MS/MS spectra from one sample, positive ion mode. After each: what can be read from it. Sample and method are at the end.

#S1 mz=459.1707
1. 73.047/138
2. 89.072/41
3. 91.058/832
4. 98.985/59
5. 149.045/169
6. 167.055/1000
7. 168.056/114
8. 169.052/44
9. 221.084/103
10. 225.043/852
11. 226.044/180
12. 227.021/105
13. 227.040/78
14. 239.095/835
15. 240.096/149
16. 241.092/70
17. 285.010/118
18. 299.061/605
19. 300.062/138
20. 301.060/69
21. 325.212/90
Likely siloxane background ion. Estimated probability 0.95. RT = 696 s

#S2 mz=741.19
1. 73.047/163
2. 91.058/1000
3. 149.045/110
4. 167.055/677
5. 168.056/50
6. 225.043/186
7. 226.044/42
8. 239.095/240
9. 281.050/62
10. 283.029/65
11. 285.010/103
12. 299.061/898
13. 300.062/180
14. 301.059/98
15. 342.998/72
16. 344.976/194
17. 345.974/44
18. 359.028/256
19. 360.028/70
Likely siloxane background ion. Estimated probability 0.95. RT = 696 s

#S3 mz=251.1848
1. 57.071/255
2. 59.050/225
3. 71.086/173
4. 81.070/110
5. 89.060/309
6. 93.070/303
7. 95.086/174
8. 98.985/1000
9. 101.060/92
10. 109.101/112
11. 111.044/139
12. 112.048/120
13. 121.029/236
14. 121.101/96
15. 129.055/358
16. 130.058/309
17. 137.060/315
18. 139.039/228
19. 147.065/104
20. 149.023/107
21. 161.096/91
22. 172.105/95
Fragments with one fitting formula: 121.101 C9H13+, 109.101 C8H13+, 95.086 C7H11+, 93.070 C7H9+, 89.060 C4H9O2+, 81.070 C6H9+, 71.086 C5H11+, 59.050 C3H7O+, 57.071 C4H9+. Commonly read as 89.060 (polyethylene glycol unit), though other structures fit. RT = 696 s

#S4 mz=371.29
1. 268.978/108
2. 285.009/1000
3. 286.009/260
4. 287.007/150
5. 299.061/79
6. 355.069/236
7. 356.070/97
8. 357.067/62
Likely siloxane background ion. Estimated probability 0.95. RT = 697 s

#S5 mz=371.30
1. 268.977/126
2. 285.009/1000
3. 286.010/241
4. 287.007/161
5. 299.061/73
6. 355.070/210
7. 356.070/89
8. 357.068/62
Likely siloxane background ion. Estimated probability 0.95. RT = 697 s

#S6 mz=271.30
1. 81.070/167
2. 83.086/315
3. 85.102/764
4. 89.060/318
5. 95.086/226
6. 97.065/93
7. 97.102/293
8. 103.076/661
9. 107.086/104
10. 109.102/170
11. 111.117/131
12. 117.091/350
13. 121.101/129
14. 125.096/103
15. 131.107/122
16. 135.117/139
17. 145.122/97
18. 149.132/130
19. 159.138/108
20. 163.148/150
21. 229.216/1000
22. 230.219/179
Fragments with one fitting formula: 85.102 C6H13+. RT = 697 s

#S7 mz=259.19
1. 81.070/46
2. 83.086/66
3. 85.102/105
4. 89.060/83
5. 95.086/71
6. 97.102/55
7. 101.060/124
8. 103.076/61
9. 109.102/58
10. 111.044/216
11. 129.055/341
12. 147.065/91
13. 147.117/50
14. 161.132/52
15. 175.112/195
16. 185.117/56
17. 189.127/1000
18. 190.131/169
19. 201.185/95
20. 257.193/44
Fragments with one fitting formula: 109.102 C8H13+, 103.076 C5H11O2+, 101.060 C5H9O2+, 97.102 C7H13+, 95.086 C7H11+, 89.060 C4H9O2+, 85.102 C6H13+, 83.086 C6H11+. RT = 698 s

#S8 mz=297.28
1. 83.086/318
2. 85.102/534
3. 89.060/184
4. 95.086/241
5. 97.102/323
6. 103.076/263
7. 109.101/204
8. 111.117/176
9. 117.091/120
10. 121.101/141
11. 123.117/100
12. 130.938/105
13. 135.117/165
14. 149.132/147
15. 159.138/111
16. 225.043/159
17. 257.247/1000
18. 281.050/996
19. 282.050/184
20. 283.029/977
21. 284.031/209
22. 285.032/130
Fragments with one fitting formula: 123.117 C9H15+, 111.117 C8H15+, 109.101 C8H13+, 103.076 C5H11O2+, 97.102 C7H13+, 95.086 C7H11+, 89.060 C4H9O2+, 85.102 C6H13+, 83.086 C6H11+. Commonly read as 89.060 (polyethylene glycol unit), though other structures fit. RT = 698 s

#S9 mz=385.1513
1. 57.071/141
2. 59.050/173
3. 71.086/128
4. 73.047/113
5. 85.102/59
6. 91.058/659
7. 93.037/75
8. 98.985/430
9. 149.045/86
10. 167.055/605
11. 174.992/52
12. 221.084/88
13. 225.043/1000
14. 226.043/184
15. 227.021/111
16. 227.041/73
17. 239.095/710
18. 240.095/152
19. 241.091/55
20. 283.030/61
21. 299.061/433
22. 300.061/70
Likely siloxane background ion. Estimated probability 0.95. RT = 698 s

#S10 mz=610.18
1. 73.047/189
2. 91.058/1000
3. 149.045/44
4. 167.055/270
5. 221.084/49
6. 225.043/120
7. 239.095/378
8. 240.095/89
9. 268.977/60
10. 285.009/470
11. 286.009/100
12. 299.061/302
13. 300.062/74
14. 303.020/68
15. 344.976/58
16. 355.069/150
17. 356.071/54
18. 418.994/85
Likely siloxane background ion. Estimated probability 0.95. RT = 698 s

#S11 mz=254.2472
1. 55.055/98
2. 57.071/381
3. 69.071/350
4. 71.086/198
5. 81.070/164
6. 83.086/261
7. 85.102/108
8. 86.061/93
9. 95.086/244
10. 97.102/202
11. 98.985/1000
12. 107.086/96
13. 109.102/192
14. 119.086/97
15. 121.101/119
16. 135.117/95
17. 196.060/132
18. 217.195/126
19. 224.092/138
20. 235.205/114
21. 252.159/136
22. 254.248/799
Fragments with one fitting formula: 109.102 C8H13+, 97.102 C7H13+, 95.086 C7H11+, 86.061 C4H8NO+, 85.102 C6H13+, 83.086 C6H11+, 81.070 C6H9+, 71.086 C5H11+, 69.071 C5H9+, 57.071 C4H9+, 55.055 C4H7+. RT = 699 s

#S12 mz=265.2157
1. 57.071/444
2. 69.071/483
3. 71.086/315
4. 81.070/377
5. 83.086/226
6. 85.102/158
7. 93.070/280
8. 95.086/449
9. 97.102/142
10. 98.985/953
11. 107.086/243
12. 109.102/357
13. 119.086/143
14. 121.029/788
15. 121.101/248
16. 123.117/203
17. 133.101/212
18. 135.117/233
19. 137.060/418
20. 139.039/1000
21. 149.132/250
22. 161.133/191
Fragments with one fitting formula: 161.133 C12H17+, 149.132 C11H17+, 135.117 C10H15+, 133.101 C10H13+, 123.117 C9H15+, 121.101 C9H13+, 119.086 C9H11+, 109.102 C8H13+, 107.086 C8H11+, 97.102 C7H13+, 95.086 C7H11+, 93.070 C7H9+, 85.102 C6H13+, 83.086 C6H11+, 81.070 C6H9+, 71.086 C5H11+, 69.071 C5H9+, 57.071 C4H9+. RT = 700 s

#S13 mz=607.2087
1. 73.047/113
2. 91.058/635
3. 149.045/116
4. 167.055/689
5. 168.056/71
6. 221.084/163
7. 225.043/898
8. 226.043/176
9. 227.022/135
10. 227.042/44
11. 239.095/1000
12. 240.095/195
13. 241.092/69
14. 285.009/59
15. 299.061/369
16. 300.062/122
Likely siloxane background ion. Estimated probability 0.95. RT = 700 s

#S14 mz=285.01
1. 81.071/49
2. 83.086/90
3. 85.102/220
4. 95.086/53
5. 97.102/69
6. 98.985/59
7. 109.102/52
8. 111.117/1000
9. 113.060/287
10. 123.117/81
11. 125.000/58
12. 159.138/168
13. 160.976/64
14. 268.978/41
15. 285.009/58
Fragments with one fitting formula: 83.086 C6H11+. RT = 701 s

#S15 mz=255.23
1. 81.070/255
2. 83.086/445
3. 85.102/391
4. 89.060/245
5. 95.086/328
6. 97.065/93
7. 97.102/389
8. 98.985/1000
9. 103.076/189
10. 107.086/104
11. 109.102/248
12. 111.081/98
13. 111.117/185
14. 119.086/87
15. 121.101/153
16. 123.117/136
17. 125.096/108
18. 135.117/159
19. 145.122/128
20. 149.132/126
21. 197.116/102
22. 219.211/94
Unknown. RT = 701 s

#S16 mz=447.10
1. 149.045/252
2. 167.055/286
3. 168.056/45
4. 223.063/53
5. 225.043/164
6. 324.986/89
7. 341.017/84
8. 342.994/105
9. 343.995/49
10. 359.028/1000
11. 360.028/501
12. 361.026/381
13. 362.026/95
Likely siloxane background ion. Estimated probability 0.95. RT = 701 s

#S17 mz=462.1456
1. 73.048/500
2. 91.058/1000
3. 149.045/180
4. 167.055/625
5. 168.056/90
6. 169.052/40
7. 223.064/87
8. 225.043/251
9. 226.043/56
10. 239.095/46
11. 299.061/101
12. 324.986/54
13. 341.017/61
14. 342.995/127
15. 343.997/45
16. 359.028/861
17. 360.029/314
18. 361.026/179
Likely siloxane background ion. Estimated probability 0.95. RT = 702 s

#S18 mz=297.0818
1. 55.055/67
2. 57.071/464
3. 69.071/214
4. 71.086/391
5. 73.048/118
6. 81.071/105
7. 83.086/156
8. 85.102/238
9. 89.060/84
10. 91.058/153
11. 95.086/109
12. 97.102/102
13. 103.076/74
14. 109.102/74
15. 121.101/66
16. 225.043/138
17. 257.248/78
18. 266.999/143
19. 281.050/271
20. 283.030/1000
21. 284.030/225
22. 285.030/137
Fragments with one fitting formula: 103.076 C5H11O2+, 95.086 C7H11+, 89.060 C4H9O2+, 85.102 C6H13+, 83.086 C6H11+, 81.071 C6H9+, 71.086 C5H11+, 69.071 C5H9+, 57.071 C4H9+. RT = 702 s

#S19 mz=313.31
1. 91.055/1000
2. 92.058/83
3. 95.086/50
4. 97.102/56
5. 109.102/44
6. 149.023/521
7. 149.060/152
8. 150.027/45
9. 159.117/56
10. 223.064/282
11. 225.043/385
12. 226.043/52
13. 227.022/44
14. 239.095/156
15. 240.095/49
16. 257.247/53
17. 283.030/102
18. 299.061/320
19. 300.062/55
Fragments with one fitting formula: 97.102 C7H13+, 91.055 C7H7+. Commonly read as 91.055 (benzyl or tropylium), though other structures fit. RT = 702 s

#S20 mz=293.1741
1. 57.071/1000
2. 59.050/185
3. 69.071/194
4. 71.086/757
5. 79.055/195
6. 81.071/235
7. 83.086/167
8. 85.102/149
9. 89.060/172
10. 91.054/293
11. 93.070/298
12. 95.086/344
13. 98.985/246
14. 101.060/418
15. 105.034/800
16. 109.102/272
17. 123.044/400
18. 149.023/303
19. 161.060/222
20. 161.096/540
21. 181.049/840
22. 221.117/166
Fragments with one fitting formula: 123.044 C7H7O2+, 109.102 C8H13+, 101.060 C5H9O2+, 95.086 C7H11+, 93.070 C7H9+, 91.054 C7H7+, 89.060 C4H9O2+, 85.102 C6H13+, 83.086 C6H11+, 81.071 C6H9+, 79.055 C6H7+, 71.086 C5H11+, 69.071 C5H9+, 59.050 C3H7O+, 57.071 C4H9+. Commonly read as 91.054 (benzyl or tropylium), 89.060 (polyethylene glycol unit), though other structures fit. RT = 702 s

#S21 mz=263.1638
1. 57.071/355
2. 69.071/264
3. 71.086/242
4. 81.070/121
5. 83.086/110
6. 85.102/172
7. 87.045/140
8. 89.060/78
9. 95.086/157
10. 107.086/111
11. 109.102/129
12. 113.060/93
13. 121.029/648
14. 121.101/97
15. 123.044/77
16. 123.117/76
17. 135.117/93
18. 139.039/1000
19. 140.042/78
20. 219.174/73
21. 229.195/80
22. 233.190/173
Fragments with one fitting formula: 135.117 C10H15+, 123.117 C9H15+, 123.044 C7H7O2+, 121.101 C9H13+, 113.060 C6H9O2+, 109.102 C8H13+, 107.086 C8H11+, 95.086 C7H11+, 89.060 C4H9O2+, 87.045 C4H7O2+, 85.102 C6H13+, 83.086 C6H11+, 81.070 C6H9+, 71.086 C5H11+, 69.071 C5H9+, 57.071 C4H9+. RT = 703 s

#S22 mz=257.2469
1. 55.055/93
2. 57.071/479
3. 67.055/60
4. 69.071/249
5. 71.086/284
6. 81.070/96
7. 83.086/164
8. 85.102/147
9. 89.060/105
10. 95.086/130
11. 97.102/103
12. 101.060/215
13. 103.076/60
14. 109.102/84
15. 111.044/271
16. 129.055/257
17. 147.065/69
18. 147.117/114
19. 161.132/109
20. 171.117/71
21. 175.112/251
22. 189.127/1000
Fragments with one fitting formula: 103.076 C5H11O2+, 101.060 C5H9O2+, 97.102 C7H13+, 89.060 C4H9O2+, 85.102 C6H13+, 83.086 C6H11+, 71.086 C5H11+, 69.071 C5H9+, 57.071 C4H9+. RT = 703 s

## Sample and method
Sample origin: Theonella swinhoei
MS platform: Q Exactive
Preparation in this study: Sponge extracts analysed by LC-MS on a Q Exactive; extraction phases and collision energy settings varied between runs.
Project: Theonella swinhoei (white chemotype)
